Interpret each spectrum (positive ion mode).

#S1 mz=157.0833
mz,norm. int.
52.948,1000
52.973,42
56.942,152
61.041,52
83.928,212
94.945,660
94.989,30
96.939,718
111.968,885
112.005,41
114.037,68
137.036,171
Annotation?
Likely inorganic or metal-containing ion. This scan alone may not settle the call.

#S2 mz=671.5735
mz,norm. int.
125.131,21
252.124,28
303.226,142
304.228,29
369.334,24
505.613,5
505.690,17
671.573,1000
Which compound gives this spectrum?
Small ions: 125.131 C9H17+. Formula candidates: C42H75N2O4+ 0.15. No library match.

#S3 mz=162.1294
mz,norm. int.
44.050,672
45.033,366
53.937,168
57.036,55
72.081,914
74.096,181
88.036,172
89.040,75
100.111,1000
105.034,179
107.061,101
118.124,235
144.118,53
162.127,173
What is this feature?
Small ions: 100.111 C6H14N+, 74.096 C4H12N+, 72.081 C4H10N+, 44.050 C2H6N+. No formula scored well. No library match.

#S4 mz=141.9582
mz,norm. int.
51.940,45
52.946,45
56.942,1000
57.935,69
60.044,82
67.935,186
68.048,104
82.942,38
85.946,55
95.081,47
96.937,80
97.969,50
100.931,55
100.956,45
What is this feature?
Likely inorganic or metal-containing ion.

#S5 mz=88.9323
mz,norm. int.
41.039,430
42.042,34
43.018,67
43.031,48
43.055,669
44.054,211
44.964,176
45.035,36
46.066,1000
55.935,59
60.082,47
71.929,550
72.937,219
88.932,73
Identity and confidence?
Reads as iron adduct ion (FeHO2+).

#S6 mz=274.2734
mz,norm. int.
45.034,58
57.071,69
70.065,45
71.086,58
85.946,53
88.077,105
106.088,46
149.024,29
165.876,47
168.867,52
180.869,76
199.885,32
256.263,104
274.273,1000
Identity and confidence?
C16H36NO2+; most likely C16H35NO2 as [M+H]+. No structure assigned.

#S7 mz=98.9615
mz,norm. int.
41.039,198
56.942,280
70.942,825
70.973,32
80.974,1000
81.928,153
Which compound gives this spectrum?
Likely inorganic or metal-containing ion.

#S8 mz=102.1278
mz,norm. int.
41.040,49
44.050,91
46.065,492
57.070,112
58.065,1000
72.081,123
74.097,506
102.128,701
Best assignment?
Likely Triethylamine, CCN(CC)CC (C6H15N, [M+H]+).
Peak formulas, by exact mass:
- 44.050 C2H6N+
- 46.065 C2H8N+
- 57.070 C4H9+
- 58.065 C3H8N+
- 72.081 C4H10N+
- 74.097 C4H12N+
- 102.128 C6H16N+ (precursor)
Structure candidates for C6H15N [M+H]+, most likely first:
- Triethylamine, CCN(CC)CC: 0.80
- something else: 0.20

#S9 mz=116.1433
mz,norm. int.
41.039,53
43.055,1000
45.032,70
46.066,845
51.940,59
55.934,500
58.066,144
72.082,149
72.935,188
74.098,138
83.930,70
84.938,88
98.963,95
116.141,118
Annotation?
C7H18N+; most likely C7H17N as [M+H]+. No structure assigned.
Peak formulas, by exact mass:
- 41.039 C3H5+
- 43.055 C3H7+
- 46.066 C2H8N+

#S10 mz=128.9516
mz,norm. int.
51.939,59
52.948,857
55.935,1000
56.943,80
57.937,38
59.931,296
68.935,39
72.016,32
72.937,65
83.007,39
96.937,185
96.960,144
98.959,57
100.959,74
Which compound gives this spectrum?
Likely inorganic or metal-containing ion.

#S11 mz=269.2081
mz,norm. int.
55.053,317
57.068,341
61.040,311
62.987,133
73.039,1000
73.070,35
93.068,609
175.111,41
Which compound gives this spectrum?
Small ions: 55.053 C4H7+. No formula scored well. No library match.

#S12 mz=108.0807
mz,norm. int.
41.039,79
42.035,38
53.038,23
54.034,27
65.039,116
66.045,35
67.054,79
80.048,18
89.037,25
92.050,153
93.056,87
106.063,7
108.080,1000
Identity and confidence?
Best ion formula, uncertain: C7H10N+. This spectrum alone may not be enough to confirm it.

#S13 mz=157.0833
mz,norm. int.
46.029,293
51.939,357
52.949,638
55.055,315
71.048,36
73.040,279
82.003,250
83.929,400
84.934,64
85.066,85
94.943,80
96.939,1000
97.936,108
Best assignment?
Likely inorganic or metal-containing ion.

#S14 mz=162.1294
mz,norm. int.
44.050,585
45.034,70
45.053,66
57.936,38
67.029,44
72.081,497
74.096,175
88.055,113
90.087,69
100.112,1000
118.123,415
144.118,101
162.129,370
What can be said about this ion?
Precursor loses H2O to 144.118. Small ions: 100.112 C6H14N+, 74.096 C4H12N+, 44.050 C2H6N+. No formula scored well. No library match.

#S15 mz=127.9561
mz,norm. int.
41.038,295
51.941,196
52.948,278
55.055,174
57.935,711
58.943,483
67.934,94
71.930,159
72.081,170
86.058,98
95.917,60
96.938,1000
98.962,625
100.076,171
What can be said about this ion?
Likely inorganic or metal-containing ion.

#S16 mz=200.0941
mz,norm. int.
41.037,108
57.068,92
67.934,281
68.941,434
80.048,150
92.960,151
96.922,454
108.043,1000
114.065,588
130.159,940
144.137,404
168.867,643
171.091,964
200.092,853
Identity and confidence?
Small ions: 171.091 C11H11N2+. No formula scored well. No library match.

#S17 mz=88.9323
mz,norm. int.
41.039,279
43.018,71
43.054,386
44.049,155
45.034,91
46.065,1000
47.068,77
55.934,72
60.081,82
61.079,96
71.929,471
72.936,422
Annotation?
Reads as iron adduct ion (FeHO2+).

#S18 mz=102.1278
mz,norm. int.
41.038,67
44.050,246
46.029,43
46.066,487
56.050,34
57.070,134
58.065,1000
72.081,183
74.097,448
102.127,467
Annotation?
Likely Triethylamine, CCN(CC)CC (C6H15N, [M+H]+). Likely class: Organonitrogen compounds.
Peak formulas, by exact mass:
- 41.038 C3H5+
- 44.050 C2H6N+
- 46.066 C2H8N+
- 57.070 C4H9+
- 58.065 C3H8N+
- 72.081 C4H10N+
- 74.097 C4H12N+
- 102.127 C6H16N+ (precursor)
Structure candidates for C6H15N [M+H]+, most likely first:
- Triethylamine, CCN(CC)CC: 0.80
- something else: 0.20

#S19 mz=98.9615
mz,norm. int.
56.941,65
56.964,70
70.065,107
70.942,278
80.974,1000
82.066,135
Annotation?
Likely inorganic or metal-containing ion.

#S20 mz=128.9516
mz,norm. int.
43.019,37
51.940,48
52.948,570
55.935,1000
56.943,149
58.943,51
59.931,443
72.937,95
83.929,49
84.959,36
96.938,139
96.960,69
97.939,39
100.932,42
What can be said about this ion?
Likely inorganic or metal-containing ion.

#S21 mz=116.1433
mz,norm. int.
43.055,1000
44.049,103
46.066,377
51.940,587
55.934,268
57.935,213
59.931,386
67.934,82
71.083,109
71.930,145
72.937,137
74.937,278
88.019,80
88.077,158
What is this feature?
C7H18N+; most likely C7H17N as [M+H]+. No structure assigned. Much of the strong signal is not assigned to this ion.

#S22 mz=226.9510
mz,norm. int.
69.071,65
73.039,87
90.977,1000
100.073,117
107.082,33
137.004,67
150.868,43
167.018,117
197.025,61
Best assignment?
No formula scored well. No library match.

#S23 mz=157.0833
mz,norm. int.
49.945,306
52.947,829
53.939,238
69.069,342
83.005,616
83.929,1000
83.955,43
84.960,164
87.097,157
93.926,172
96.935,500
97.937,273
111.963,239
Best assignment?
Likely inorganic or metal-containing ion. This scan alone may not settle the call.

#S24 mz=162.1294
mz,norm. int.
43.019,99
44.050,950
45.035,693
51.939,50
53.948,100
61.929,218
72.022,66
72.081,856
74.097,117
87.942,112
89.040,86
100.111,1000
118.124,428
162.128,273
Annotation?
Small ions: 100.111 C6H14N+, 74.097 C4H12N+, 44.050 C2H6N+. No formula scored well. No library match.

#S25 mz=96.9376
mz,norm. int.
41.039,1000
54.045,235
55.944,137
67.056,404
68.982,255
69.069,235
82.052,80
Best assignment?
No formula scored well. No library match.

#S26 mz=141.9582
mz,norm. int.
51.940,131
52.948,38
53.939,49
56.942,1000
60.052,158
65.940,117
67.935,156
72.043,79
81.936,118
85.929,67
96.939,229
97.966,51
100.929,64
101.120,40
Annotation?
Likely inorganic or metal-containing ion.

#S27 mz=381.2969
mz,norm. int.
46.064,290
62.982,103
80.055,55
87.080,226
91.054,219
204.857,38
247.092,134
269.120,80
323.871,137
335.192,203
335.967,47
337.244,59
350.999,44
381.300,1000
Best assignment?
Small ions: 91.054 C7H7+, 46.064 C2H8N+. Commonly read as 91.054 (benzyl or tropylium), though other structures fit. No formula scored well. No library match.

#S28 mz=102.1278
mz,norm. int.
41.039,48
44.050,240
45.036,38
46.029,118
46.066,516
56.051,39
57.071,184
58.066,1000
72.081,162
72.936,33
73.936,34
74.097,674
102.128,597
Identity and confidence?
Likely Triethylamine, CCN(CC)CC (C6H15N, [M+H]+).
Peak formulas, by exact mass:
- 41.039 C3H5+
- 44.050 C2H6N+
- 57.071 C4H9+
- 58.066 C3H8N+
- 72.081 C4H10N+
- 74.097 C4H12N+
- 102.128 C6H16N+ (precursor)
Structure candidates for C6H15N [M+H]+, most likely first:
- Triethylamine, CCN(CC)CC: 0.80
- something else: 0.20

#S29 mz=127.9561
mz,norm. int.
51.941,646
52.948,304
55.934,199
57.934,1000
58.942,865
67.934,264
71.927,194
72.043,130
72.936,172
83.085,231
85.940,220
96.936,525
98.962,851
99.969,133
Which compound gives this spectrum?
Likely inorganic or metal-containing ion.

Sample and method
Sample origin: Homo sapiens
Instrument: 6545 Q-TOF LC/MS
Title: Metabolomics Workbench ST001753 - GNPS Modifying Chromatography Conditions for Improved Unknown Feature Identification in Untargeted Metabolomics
